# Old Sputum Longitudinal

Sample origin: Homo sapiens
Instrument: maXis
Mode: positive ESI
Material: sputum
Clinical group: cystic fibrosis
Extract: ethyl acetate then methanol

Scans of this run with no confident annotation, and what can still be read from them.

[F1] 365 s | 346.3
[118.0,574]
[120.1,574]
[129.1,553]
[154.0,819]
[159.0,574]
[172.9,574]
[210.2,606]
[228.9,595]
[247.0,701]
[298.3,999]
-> Ion formula probably C20H44NO3+.

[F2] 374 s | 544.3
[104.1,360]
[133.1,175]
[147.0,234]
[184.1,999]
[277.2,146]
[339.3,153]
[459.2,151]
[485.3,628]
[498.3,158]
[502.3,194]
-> Ion formula probably C28H51NO7P+.

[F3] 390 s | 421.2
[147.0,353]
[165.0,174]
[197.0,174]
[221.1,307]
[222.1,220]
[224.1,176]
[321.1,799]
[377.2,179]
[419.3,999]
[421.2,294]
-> Ion formula probably C18H39NaO7P+.

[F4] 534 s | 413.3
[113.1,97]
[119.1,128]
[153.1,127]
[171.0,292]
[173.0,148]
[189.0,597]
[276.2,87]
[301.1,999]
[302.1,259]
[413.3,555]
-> Ion formula probably C24H38NaO4+.

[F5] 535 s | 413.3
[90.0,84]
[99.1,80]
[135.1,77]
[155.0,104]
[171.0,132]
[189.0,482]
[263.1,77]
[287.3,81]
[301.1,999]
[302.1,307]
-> Ion formula probably C24H38NaO4+.

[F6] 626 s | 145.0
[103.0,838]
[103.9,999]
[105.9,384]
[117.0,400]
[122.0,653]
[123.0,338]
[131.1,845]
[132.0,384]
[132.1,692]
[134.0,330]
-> Reads as inorganic or metal-containing ion. Estimated probability 0.65.

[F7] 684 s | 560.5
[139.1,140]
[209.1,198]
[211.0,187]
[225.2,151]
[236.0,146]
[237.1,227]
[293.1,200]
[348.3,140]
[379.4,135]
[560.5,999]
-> Ion formula probably C34H67NNaO3+. Another ion of the same compound would help confirm this.

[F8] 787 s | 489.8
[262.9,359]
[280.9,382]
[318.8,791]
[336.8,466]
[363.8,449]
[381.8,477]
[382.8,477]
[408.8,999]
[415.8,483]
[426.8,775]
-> Reads as inorganic or metal-containing ion. Estimated probability 0.65.

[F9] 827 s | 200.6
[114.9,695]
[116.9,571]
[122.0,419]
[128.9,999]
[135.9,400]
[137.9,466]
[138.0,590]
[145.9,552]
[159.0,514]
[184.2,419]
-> Reads as inorganic or metal-containing ion. Estimated probability 0.65.
